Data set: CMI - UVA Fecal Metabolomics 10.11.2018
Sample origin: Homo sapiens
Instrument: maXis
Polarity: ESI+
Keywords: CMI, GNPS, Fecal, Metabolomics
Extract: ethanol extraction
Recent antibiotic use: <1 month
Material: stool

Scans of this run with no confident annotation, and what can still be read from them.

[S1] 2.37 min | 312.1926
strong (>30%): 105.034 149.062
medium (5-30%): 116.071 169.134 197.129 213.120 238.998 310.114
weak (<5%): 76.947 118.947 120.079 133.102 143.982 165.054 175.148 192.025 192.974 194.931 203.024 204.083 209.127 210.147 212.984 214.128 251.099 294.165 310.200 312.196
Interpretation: Composition C15H26N3O4+; not identified further. A better scan would help confirm this. Much of the strong signal is not assigned to this ion.

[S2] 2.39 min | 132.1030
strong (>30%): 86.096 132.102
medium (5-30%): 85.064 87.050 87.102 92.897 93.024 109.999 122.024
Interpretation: Likely formula C6H13NO2 ([M+H]+, ion C6H14NO2+). Likely class: Carboxylic acids and derivatives. A better scan would help confirm this. Confidence 0.87.
Structure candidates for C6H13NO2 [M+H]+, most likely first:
- Leucine, CC(C)CC(N)C(=O)O, p=0.21
- Isoleucine, CCC(C)C(N)C(=O)O, p=0.03
- other, p=0.76
Fragment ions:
- 86.096 C5H12N+ (CH2O2 lost)
- 132.102 precursor

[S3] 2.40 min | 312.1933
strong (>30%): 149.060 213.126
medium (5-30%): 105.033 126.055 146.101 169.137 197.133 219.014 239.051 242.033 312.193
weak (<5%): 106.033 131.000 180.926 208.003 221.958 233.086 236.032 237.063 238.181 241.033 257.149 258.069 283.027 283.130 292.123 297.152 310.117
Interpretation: Likely Val-pro-pro, CC(C)C(N)C(=O)N1CCCC1C(=O)N1CCCC1C(=O)O or a close isomer (C15H25N3O4, [M+H]+). A better scan would help confirm this. Confidence 0.74.
Structure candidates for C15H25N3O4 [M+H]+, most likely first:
- Val-pro-pro, CC(C)C(N)C(=O)N1CCCC1C(=O)N1CCCC1C(=O)O, p=0.74
- other, p=0.26
Fragment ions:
- 105.033 C7H5O+
- 126.055 C6H8NO2+ (C9H18N2O2 lost)
- 149.060 C9H9O2+ (C6H17N3O2 lost)
- 238.181 C14H24NO2+ (CH2N2O2 lost)
- 312.193 precursor

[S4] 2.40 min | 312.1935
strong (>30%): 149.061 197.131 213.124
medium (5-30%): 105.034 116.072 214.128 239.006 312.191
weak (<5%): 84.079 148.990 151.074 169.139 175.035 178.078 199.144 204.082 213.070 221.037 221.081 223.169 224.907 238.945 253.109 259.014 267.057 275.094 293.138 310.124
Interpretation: Likely Val-pro-pro, CC(C)C(N)C(=O)N1CCCC1C(=O)N1CCCC1C(=O)O or a close isomer (C15H25N3O4, [M+H]+). Likely class: Polypeptides. Confidence 0.79.
Structure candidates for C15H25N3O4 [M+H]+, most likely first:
- Val-pro-pro, CC(C)C(N)C(=O)N1CCCC1C(=O)N1CCCC1C(=O)O, p=0.79
- other, p=0.21
Fragment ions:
- 105.034 C7H5O+
- 116.072 C5H10NO2+ (C10H16N2O2 lost)
- 149.061 C9H9O2+ (C6H17N3O2 lost)
- 197.131 C10H17N2O2+ (C5H9NO2 lost)
- 213.124 C10H17N2O3+ (C5H9NO lost)
- 312.191 precursor

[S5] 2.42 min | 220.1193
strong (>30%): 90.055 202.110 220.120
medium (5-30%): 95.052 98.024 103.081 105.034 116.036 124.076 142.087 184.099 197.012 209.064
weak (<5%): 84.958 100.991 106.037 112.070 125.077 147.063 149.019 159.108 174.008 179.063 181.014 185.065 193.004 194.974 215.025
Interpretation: Composition C9H18NO5+; not identified further. Likely class: Organooxygen compounds. A better scan would help confirm this. Confidence 0.95.
Fragment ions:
- 90.055 C3H8NO2+ (C6H10O3 lost)
- 98.024 C4H4NO2+ (C5H14O3 lost)
- 105.034 C7H5O+ (C2H13NO4 lost)
- 116.036 C4H6NO3+ (C5H12O2 lost)
- 124.076 C7H10NO+ (C2H8O4 lost)
- 142.087 C7H12NO2+ (C2H6O3 lost)
- 184.099 C9H14NO3+ (2 H2O lost)
- 220.120 precursor

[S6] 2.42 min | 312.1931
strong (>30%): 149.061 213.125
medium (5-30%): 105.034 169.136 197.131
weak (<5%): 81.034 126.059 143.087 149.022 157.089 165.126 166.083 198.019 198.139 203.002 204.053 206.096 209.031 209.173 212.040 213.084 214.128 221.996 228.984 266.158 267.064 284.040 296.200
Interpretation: Likely Val-pro-pro, CC(C)C(N)C(=O)N1CCCC1C(=O)N1CCCC1C(=O)O or a close isomer (C15H25N3O4, [M+H]+). A better scan would help confirm this. Confidence 0.74.
Structure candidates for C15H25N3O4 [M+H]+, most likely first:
- Val-pro-pro, CC(C)C(N)C(=O)N1CCCC1C(=O)N1CCCC1C(=O)O, p=0.74
- other, p=0.26
Fragment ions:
- 105.034 C7H5O+
- 149.061 C9H9O2+ (C6H17N3O2 lost)
- 213.125 C10H17N2O3+ (C5H9NO lost)

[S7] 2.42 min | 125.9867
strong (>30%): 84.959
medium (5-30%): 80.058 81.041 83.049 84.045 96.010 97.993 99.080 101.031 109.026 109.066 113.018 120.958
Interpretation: No annotation.

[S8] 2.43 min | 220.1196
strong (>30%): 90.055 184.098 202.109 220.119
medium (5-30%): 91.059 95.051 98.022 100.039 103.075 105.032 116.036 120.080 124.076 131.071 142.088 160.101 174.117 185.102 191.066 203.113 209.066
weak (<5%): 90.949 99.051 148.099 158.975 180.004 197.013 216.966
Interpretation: [M+H]+ of C9H17NO5, probably pantothenic acid, CC(C)(CO)C(O)C(=O)NCCC(=O)O. Likely class: Organooxygen compounds. A better scan would help confirm this. Confidence 0.86.
Structure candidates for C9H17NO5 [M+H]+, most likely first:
- pantothenic acid, CC(C)(CO)C(O)C(=O)NCCC(=O)O, p=0.86
- other, p=0.14
Fragment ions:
- 90.055 C3H8NO2+ (C6H10O3 lost)
- 95.051 C6H7O+ (C3H11NO4 lost)
- 100.039 C4H6NO2+ (C5H12O3 lost)
- 103.075 C5H11O2+ (*C(O)C(C)(C)CO)
- 124.076 C7H10NO+ (C2H8O4 lost)
- 131.071 C6H11O3+ (*C(=O)C(O)C(C)(C)CO)
- 148.099 C6H14NO3+ (*NC(=O)C(O)C(C)(C)CO)
- 184.098 C9H14NO3+ (2 H2O lost)
- 202.109 C9H16NO4+ (H2O lost)
- 220.119 precursor
